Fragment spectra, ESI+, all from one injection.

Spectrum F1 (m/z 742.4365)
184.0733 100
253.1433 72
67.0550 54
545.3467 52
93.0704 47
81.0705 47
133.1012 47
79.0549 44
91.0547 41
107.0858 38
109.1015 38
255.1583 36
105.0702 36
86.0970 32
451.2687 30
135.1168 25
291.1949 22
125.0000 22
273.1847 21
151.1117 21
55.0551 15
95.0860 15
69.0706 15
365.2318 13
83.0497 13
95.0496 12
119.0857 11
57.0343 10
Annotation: Small ions: 151.1117 C10H15O+, 135.1168 C10H15+, 133.1012 C10H13+, 119.0857 C9H11+, 109.1015 C8H13+, 107.0858 C8H11+, 105.0702 C8H9+, 95.0860 C7H11+, 95.0496 C6H7O+, 93.0704 C7H9+, 91.0547 C7H7+, 86.0970 C5H12N+, 83.0497 C5H7O+, 81.0705 C6H9+, 79.0549 C6H7+, 69.0706 C5H9+. Possible markers: 91.0547 (benzyl or tropylium). Collision energy 27.5.

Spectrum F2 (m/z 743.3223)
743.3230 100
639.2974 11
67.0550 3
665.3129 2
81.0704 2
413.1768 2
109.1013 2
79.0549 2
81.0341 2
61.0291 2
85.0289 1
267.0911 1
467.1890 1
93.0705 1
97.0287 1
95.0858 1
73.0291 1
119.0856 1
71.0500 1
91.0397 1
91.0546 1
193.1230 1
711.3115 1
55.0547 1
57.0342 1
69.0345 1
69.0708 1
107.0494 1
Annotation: Tentative formulas, best first: C34H51N2O16+ (96% of fragment height). Small ions: 119.0856 C9H11+, 109.1013 C8H13+, 107.0494 C7H7O+, 97.0287 C5H5O2+, 95.0858 C7H11+, 93.0705 C7H9+, 91.0546 C7H7+, 91.0397 C3H7O3+, 85.0289 C4H5O2+, 81.0704 C6H9+, 81.0341 C5H5O+, 79.0549 C6H7+, 73.0291 C3H5O2+, 67.0550 C5H7+, 61.0291 C2H5O2+, 57.0342 C3H5O+, 55.0547 C4H7+. Collision energy 27.5.

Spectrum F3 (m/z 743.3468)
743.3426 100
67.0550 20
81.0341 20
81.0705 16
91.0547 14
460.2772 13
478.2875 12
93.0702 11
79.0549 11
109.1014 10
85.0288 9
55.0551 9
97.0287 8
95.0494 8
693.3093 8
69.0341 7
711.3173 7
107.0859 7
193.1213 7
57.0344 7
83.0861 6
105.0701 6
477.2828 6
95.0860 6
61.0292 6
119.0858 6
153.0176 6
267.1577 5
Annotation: Small ions: 119.0858 C9H11+, 109.1014 C8H13+, 107.0859 C8H11+, 105.0701 C8H9+, 97.0287 C5H5O2+, 95.0860 C7H11+, 95.0494 C6H7O+, 93.0702 C7H9+, 91.0547 C7H7+, 85.0288 C4H5O2+, 83.0861 C6H11+, 81.0705 C6H9+, 81.0341 C5H5O+, 79.0549 C6H7+, 69.0341 C4H5O+, 67.0550 C5H7+. Possible markers: 91.0547 (benzyl or tropylium). Collision energy 27.5.

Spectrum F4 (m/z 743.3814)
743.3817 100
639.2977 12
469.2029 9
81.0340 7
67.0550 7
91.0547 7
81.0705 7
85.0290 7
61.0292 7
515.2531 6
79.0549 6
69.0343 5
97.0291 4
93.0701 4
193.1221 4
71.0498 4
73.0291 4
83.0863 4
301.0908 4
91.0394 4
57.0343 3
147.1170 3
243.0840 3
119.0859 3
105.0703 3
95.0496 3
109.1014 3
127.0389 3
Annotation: Small ions: 147.1170 C11H15+, 127.0389 C6H7O3+, 119.0859 C9H11+, 109.1014 C8H13+, 105.0703 C8H9+, 97.0291 C5H5O2+, 95.0496 C6H7O+, 93.0701 C7H9+, 91.0547 C7H7+, 91.0394 C3H7O3+, 85.0290 C4H5O2+, 83.0863 C6H11+, 81.0705 C6H9+, 81.0340 C5H5O+, 79.0549 C6H7+, 73.0291 C3H5O2+, 71.0498 C4H7O+. Possible markers: 91.0547 (benzyl or tropylium). Collision energy 27.5.

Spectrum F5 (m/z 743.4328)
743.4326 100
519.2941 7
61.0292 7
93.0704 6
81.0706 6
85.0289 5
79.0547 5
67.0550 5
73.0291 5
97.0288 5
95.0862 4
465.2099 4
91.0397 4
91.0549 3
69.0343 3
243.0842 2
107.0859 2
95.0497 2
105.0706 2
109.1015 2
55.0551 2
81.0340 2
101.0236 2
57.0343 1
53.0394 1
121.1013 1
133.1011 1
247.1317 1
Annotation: Small ions: 133.1011 C10H13+, 121.1013 C9H13+, 109.1015 C8H13+, 107.0859 C8H11+, 105.0706 C8H9+, 101.0236 C4H5O3+, 97.0288 C5H5O2+, 95.0862 C7H11+, 95.0497 C6H7O+, 93.0704 C7H9+, 91.0549 C7H7+, 91.0397 C3H7O3+, 85.0289 C4H5O2+, 81.0706 C6H9+, 81.0340 C5H5O+, 79.0547 C6H7+, 73.0291 C3H5O2+. Possible markers: 91.0549 (benzyl or tropylium). Collision energy 27.5.

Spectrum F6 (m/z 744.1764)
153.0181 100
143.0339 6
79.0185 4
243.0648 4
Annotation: Best ion formula, uncertain: C34H34NO18+. Confidence 0.81. Collision energy 27.5.
Assigned peaks: 243.0648 C14H11O4+; 153.0181 C7H5O4+; 143.0339 C6H7O4+; 79.0185 C5H3O+

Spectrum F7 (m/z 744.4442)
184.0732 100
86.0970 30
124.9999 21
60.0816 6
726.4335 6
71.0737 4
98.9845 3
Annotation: Tentative formulas, best first: C38H67NO11P+ (89% of fragment height). The first would be C38H66NO11P as [M+H]+. Under C38H67NO11P+: peaks explained: 726.4335 C38H65NO10P+, 184.0732 C5H15NO4P+, 124.9999 C2H6O4P+, 86.0970 C5H12N+, 60.0816 C3H10N+. Collision energy 27.5.

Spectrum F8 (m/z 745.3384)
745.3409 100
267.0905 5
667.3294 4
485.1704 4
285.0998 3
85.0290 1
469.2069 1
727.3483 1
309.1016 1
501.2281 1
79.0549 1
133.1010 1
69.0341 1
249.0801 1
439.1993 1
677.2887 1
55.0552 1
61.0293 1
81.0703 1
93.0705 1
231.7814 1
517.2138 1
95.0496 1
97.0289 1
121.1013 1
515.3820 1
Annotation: Small ions: 133.1010 C10H13+, 121.1013 C9H13+, 97.0289 C5H5O2+, 95.0496 C6H7O+, 93.0705 C7H9+, 85.0290 C4H5O2+, 81.0703 C6H9+, 79.0549 C6H7+, 69.0341 C4H5O+. Collision energy 27.5.

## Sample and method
Organism listed for the study: Stachyurus yunnanensis
Instrument: Q Exactive
Data set: Reference metabolome of Stachyurus yunnanensis, several tissues, redundant spectra removed
